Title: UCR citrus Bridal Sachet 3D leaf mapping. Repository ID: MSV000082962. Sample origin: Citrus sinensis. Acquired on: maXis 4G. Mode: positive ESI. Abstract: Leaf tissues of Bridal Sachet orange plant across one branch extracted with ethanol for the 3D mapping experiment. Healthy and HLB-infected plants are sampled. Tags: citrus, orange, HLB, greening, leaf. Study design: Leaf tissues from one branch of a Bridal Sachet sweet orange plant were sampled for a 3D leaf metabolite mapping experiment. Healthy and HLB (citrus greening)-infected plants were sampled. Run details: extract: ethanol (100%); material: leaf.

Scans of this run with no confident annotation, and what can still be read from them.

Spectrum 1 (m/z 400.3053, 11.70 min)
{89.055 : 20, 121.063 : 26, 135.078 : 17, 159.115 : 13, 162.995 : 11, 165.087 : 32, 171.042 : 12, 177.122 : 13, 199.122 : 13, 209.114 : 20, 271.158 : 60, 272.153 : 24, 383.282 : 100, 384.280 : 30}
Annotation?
The ion is C22H42NO5+. This scan alone may not settle the call. Some main peaks are unassigned, so the spectrum may be mixed.

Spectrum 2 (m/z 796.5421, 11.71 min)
{87.040 : 2, 89.055 : 6, 119.081 : 3, 133.084 : 7, 165.081 : 2, 175.103 : 2, 177.113 : 4 "C8H17O4+", 233.187 : 7, 277.216 : 5 "C18H29O2+", 551.310 : 2 "C26H47O12+", 625.387 : 2, 779.518 : 8 "C40H75O14+", 780.514 : 3 "C39H74NO14+", 796.542 : 100 "C40H78NO14+ (precursor)"}
Which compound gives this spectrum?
Best ion formula, uncertain: C40H78NO14+.
Candidates for C40H74O14 [M+NH4]+, with the chance of each: Triton X-100.13, CC(C)(C)CC(C)(C)c1ccc(OCCOCCOCCOCCOCCOCCOCCOCCOCCOCCOCCOCCOCCO)cc1 (0.14); CCCCCCCCc1ccc(OCCOCCOCCOCCOCCOCCOCCOCCOCCOCCOCCOCCOCCO)cc1 (0.09); not listed (0.77)

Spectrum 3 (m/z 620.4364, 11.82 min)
{89.055 : 9, 121.062 : 3, 133.082 : 6, 147.078 : 3, 165.090 : 5 "C10H13O2+", 177.111 : 4 "C8H17O4+", 233.190 : 10, 277.215 : 13 "C18H29O2+", 278.221 : 3, 491.282 : 2 "C24H43O10+", 603.412 : 18 "C32H59O10+", 604.414 : 6, 605.412 : 2, 620.437 : 100 "C32H62NO10+ (precursor)"}
Annotation?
[M+NH4]+ of C32H58O10; a weak lead is CCCCCCCCc1ccc(OCCOCCOCCOCCOCCOCCOCCOCCOCCO)cc1 or something close to it.
Candidates for C32H58O10 [M+NH4]+, with the chance of each: Igepal CA, CC(C)(C)CC(C)(C)c1ccc(OCCOCCOCCOCCOCCOCCOCCOCCOCCO)cc1 (0.17); CCCCCCCCc1ccc(OCCOCCOCCOCCOCCOCCOCCOCCOCCO)cc1 (0.16); not listed (0.67)

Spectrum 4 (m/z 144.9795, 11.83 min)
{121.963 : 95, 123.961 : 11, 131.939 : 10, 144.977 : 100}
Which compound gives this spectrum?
Reads as inorganic or metal-containing ion. This scan alone may not settle the call.

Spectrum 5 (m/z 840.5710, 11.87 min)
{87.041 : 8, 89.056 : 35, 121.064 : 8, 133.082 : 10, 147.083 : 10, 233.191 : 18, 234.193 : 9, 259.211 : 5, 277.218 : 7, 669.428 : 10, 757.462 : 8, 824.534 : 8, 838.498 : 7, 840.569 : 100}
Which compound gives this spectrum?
Best ion formula, uncertain: C42H82NO15+. The call may need more than this one scan.

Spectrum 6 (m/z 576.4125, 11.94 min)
{89.055 : 5, 121.062 : 2, 133.084 : 7, 165.090 : 2 "C10H13O2+", 177.112 : 3 "C8H17O4+ (piece *CCOCCOCCOCCO)", 221.138 : 1 "C10H21O5+ (piece *CCOCCOCCOCCOCCO)", 233.190 : 5, 277.217 : 6 "C18H29O2+ (piece *CCOCCOc1ccc(C(C)(C)CC(C)(C)C)cc1)", 278.218 : 1, 321.243 : 1, 447.256 : 2 "C22H39O9+ (piece *c1ccc(OCCOCCOCCOCCOCCOCCOCCOCCO)cc1)", 559.386 : 28 "C30H55O9+", 560.391 : 7, 576.413 : 100 "C30H58NO9+ (precursor)"}
What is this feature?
[M+NH4]+ of C30H54O9, probably Anapoe-X-114, CC(C)(C)CC(C)(C)c1ccc(OCCOCCOCCOCCOCCOCCOCCOCCO)cc1.
Candidates for C30H54O9 [M+NH4]+, with the chance of each: Anapoe-X-114, CC(C)(C)CC(C)(C)c1ccc(OCCOCCOCCOCCOCCOCCOCCOCCO)cc1 (0.75); CCCCCCCCc1ccc(OCCOCCOCCOCCOCCOCCOCCOCCO)cc1 (0.04); not listed (0.21)

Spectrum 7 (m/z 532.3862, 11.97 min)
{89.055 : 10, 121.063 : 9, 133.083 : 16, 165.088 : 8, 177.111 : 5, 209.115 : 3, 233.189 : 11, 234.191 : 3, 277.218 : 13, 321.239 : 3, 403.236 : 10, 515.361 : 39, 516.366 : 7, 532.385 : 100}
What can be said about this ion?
The ion is C28H54NO8+. This scan alone may not settle the call.

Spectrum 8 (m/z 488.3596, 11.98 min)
{89.055 : 19, 121.062 : 12, 133.083 : 20, 165.090 : 12 "C10H13O2+", 177.111 : 7, 233.188 : 19, 234.190 : 8, 277.215 : 17, 359.208 : 30 "C18H31O7+ (piece *c1ccc(OCCOCCOCCOCCOCCOCCO)cc1)", 360.208 : 4, 471.333 : 98 "C26H47O7+", 472.335 : 16, 473.334 : 4, 488.359 : 100 "C26H50NO7+ (precursor)"}
What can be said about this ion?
[M+NH4]+ of C26H46O7, probably CC(C)(C)CC(C)(C)c1ccc(OCCOCCOCCOCCOCCOCCO)cc1.
Candidates for C26H46O7 [M+NH4]+, with the chance of each: CC(C)(C)CC(C)(C)c1ccc(OCCOCCOCCOCCOCCOCCO)cc1 (0.75); not listed (0.25)

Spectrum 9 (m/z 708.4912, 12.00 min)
{89.056 : 20, 133.084 : 15, 147.082 : 4, 165.088 : 3, 177.110 : 3 "C8H17O4+", 209.114 : 3, 233.191 : 17, 259.204 : 2 "C18H27O+", 277.217 : 20 "C18H29O2+", 278.221 : 3, 463.252 : 2 "C22H39O10+", 691.464 : 8 "C36H67O12+", 692.464 : 6, 708.494 : 100 "C36H70NO12+ (precursor)"}
What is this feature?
Likely formula C36H66O12 ([M+NH4]+, ion C36H70NO12+).
Candidates for C36H66O12 [M+NH4]+, with the chance of each: Octoxynol-11, CC(C)(C)CC(C)(C)c1ccc(OCCOCCOCCOCCOCCOCCOCCOCCOCCOCCOCCO)cc1 (0.56); CCCCCCCCc1ccc(OCCOCCOCCOCCOCCOCCOCCOCCOCCOCCOCCO)cc1 (0.08); not listed (0.36)

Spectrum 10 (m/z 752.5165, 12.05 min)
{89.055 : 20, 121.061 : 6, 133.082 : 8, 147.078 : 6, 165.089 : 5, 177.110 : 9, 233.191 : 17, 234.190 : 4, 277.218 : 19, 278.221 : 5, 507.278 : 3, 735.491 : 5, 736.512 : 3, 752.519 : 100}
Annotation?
The ion is C38H74NO13+. This scan alone may not settle the call.

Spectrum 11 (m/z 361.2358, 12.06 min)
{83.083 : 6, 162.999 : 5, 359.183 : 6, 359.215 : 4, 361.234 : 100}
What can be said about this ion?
The ion is C20H34NaO4+. Another ion of the same compound would help confirm this.

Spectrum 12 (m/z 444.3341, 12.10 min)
{89.055 : 14, 121.062 : 24, 133.081 : 7, 165.092 : 30 "C10H13O2+", 166.096 : 5, 177.108 : 6, 227.127 : 5 "C12H19O4+", 233.190 : 18, 277.215 : 22, 315.180 : 51 "C16H27O6+ (piece *c1ccc(OCCOCCOCCOCCOCCO)cc1)", 316.185 : 8, 427.306 : 100 "C24H43O6+", 428.314 : 22, 444.334 : 44}
What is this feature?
[M+NH4]+ of C24H42O6, probably CC(C)(C)CC(C)(C)c1ccc(OCCOCCOCCOCCOCCO)cc1. Class: Benzene and substituted derivatives.
Candidates for C24H42O6 [M+NH4]+, with the chance of each: CC(C)(C)CC(C)(C)c1ccc(OCCOCCOCCOCCOCCO)cc1 (0.73); CCCCCC(C)(C)c1ccc(OCCOCCOCCOCCOCCO)cc1 (0.05); not listed (0.22)

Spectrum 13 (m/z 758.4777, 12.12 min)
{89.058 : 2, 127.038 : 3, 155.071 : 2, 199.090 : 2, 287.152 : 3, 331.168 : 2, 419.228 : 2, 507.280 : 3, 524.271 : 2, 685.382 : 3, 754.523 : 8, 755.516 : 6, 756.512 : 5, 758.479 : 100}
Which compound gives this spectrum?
Best ion formula, uncertain: C32H72NO18+. Another ion of the same compound would help confirm this.

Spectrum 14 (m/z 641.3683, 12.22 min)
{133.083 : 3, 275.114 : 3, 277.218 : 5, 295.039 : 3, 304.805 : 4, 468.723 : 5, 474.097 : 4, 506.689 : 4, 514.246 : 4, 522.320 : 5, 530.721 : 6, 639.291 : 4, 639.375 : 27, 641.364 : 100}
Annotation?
The ion is C32H58KO10+. Another ion of the same compound would help confirm this.

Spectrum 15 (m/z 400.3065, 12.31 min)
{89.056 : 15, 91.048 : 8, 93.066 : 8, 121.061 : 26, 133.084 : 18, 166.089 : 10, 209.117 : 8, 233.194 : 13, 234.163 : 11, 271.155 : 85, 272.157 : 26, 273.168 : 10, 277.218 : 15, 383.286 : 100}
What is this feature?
The ion is C22H42NO5+. This scan alone may not settle the call. Some main peaks are unassigned, so the spectrum may be mixed.

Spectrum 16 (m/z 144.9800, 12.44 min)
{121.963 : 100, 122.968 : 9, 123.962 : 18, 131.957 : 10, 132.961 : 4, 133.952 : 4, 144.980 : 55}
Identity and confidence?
Reads as inorganic or metal-containing ion. This scan alone may not settle the call.

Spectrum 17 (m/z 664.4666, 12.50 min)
{87.039 : 4, 89.055 : 14, 121.061 : 5, 133.083 : 16, 147.078 : 5, 165.090 : 6 "C10H13O2+", 177.110 : 5 "C8H17O4+", 209.116 : 2 "C12H17O3+", 233.191 : 17, 234.195 : 2, 277.217 : 18 "C18H29O2+", 647.438 : 15 "C34H63O11+", 648.441 : 5, 664.466 : 100}
What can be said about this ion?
[M+NH4]+ of C34H62O11; best candidate, uncertain: Oxtoxynol-10, CC(C)(C)CC(C)(C)c1ccc(OCCOCCOCCOCCOCCOCCOCCOCCOCCOCCO)cc1. Class: Benzene and substituted derivatives.
Candidates for C34H62O11 [M+NH4]+, with the chance of each: Oxtoxynol-10, CC(C)(C)CC(C)(C)c1ccc(OCCOCCOCCOCCOCCOCCOCCOCCOCCOCCO)cc1 (0.59); CCCCCCCCc1ccc(OCCOCCOCCOCCOCCOCCOCCOCCOCCOCCO)cc1 (0.10); CCCCCC(C)(C)c1ccc(OCCOCCOCCOCCOCCOCCOCCOCCOCCOCCO)cc1 (0.04); not listed (0.27)

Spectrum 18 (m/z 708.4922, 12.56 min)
{87.038 : 3, 89.056 : 14, 121.062 : 5, 133.084 : 17, 165.087 : 3, 177.111 : 3 "C8H17O4+", 209.117 : 3 "C12H17O3+", 211.134 : 3, 233.190 : 19, 277.216 : 24 "C18H29O2+", 278.218 : 4, 691.469 : 8, 692.463 : 6, 708.492 : 100 "C36H70NO12+ (precursor)"}
Annotation?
Likely formula C36H66O12 ([M+NH4]+, ion C36H70NO12+). This scan alone may not settle the call.
Candidates for C36H66O12 [M+NH4]+, with the chance of each: Octoxynol-11, CC(C)(C)CC(C)(C)c1ccc(OCCOCCOCCOCCOCCOCCOCCOCCOCCOCCOCCO)cc1 (0.30); CCCCCCCCc1ccc(OCCOCCOCCOCCOCCOCCOCCOCCOCCOCCOCCO)cc1 (0.26); not listed (0.44)

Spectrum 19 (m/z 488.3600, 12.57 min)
{89.055 : 15, 121.062 : 15, 133.083 : 24, 165.088 : 7, 177.110 : 12, 209.118 : 5 "C12H17O3+", 233.191 : 15, 234.192 : 4, 271.157 : 5, 277.218 : 24, 359.208 : 35 "C18H31O7+ (piece *c1ccc(OCCOCCOCCOCCOCCOCCO)cc1)", 471.334 : 100 "C26H47O7+", 472.337 : 19, 488.359 : 92 "C26H50NO7+ (precursor)"}
Annotation?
[M+NH4]+ of C26H46O7, probably CC(C)(C)CC(C)(C)c1ccc(OCCOCCOCCOCCOCCOCCO)cc1. Class: Benzene and substituted derivatives.
Candidates for C26H46O7 [M+NH4]+, with the chance of each: CC(C)(C)CC(C)(C)c1ccc(OCCOCCOCCOCCOCCOCCO)cc1 (0.75); not listed (0.25)

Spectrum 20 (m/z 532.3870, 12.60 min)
{89.056 : 7, 121.062 : 4, 133.083 : 8, 147.077 : 2, 165.090 : 3 "C10H13O2+", 177.113 : 3, 233.190 : 7, 277.216 : 9 "C18H29O2+ (piece *CCOCCOc1ccc(C(C)(C)CC(C)(C)C)cc1)", 321.241 : 2, 403.234 : 9 "C20H35O8+ (piece *c1ccc(OCCOCCOCCOCCOCCOCCOCCO)cc1)", 404.239 : 2, 515.361 : 47 "C28H51O8+", 516.364 : 10, 532.387 : 100 "C28H54NO8+ (precursor)"}
Identity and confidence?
[M+NH4]+ of C28H50O8, probably CC(C)(C)CC(C)(C)c1ccc(OCCOCCOCCOCCOCCOCCOCCO)cc1.
Candidates for C28H50O8 [M+NH4]+, with the chance of each: CC(C)(C)CC(C)(C)c1ccc(OCCOCCOCCOCCOCCOCCOCCO)cc1 (0.76); CCCCCC(C)(C)c1ccc(OCCOCCOCCOCCOCCOCCOCCO)cc1 (0.04); not listed (0.20)

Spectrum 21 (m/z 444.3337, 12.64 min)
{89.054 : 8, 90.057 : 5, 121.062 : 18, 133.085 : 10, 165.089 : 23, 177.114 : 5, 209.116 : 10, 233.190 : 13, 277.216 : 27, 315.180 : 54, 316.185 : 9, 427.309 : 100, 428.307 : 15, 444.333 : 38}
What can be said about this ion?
The ion is C24H46NO6+. This scan alone may not settle the call.

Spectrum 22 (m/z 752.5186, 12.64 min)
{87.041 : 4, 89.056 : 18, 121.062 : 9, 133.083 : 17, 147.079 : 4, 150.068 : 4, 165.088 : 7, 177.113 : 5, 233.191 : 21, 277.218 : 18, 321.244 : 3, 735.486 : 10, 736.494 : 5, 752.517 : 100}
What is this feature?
The ion is C38H74NO13+. This scan alone may not settle the call.

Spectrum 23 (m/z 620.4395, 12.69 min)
{89.055 : 7, 121.063 : 2 "C8H9O+", 133.084 : 7, 147.079 : 2 "C10H11O+", 165.089 : 3 "C10H13O2+", 177.111 : 5 "C8H17O4+", 233.191 : 7, 234.193 : 1, 277.216 : 7 "C18H29O2+", 321.243 : 2 "C20H33O3+", 491.285 : 2 "C24H43O10+", 603.414 : 17 "C32H59O10+", 604.416 : 7, 620.440 : 100 "C32H62NO10+ (precursor)"}
Best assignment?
[M+NH4]+ of C32H58O10; best candidate, uncertain: Igepal CA, CC(C)(C)CC(C)(C)c1ccc(OCCOCCOCCOCCOCCOCCOCCOCCOCCO)cc1. Class: Benzene and substituted derivatives.
Candidates for C32H58O10 [M+NH4]+, with the chance of each: Igepal CA, CC(C)(C)CC(C)(C)c1ccc(OCCOCCOCCOCCOCCOCCOCCOCCOCCO)cc1 (0.60); CCCCCCCCc1ccc(OCCOCCOCCOCCOCCOCCOCCOCCOCCO)cc1 (0.13); not listed (0.27)

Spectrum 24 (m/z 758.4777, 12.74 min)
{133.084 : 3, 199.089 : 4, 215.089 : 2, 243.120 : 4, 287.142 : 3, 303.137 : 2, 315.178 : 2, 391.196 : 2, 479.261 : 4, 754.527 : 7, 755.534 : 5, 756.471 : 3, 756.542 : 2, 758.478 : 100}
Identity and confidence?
The ion is C32H72NO18+. Another ion of the same compound would help confirm this.

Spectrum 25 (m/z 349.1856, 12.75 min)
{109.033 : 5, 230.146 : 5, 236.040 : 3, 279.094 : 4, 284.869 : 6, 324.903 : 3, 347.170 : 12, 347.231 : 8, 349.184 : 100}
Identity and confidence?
Best ion formula, uncertain: C18H23F2N4O+. This scan alone may not settle the call.

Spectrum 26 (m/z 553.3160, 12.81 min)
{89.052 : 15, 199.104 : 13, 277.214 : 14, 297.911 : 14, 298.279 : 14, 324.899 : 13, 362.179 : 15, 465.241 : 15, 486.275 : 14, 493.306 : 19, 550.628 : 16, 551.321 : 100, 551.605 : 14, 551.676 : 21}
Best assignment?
Best ion formula, uncertain: C28H50KO8+. Another ion of the same compound would help confirm this.

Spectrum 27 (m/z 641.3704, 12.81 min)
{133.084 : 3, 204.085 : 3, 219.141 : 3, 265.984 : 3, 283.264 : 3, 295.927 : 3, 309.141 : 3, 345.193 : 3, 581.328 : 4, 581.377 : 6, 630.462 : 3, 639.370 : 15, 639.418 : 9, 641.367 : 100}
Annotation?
The ion is C32H58KO10+. Another ion of the same compound would help confirm this.

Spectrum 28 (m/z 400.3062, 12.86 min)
{89.054 : 19, 107.064 : 6, 121.061 : 32, 133.084 : 19, 147.081 : 9 "C10H11O+", 165.091 : 9 "C10H13O2+", 177.106 : 6, 271.153 : 100 "C14H23O5+", 271.188 : 8 "C15H27O4+", 272.163 : 12, 277.213 : 6, 383.281 : 49 "C22H39O5+", 384.289 : 14, 400.307 : 18 "C22H42NO5+ (precursor)"}
What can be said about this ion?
[M+NH4]+ of C22H38O5; best candidate, uncertain: Triton X-45(n=4), CC(C)(C)CC(C)(C)c1ccc(OCCOCCOCCOCCO)cc1.
Candidates for C22H38O5 [M+NH4]+, with the chance of each: Triton X-45(n=4), CC(C)(C)CC(C)(C)c1ccc(OCCOCCOCCOCCO)cc1 (0.67); not listed (0.33)

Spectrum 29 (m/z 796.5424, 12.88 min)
{87.042 : 5 "C4H7O2+", 89.056 : 13, 121.064 : 6 "C8H9O+", 133.081 : 12, 177.111 : 13 "C8H17O4+", 233.190 : 20, 277.218 : 17, 278.222 : 9, 479.251 : 4 "C22H39O11+", 625.395 : 21, 628.984 : 3, 779.524 : 7, 780.518 : 5, 796.546 : 100 "C40H78NO14+ (precursor)"}
Best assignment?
Best ion formula, uncertain: C40H78NO14+.
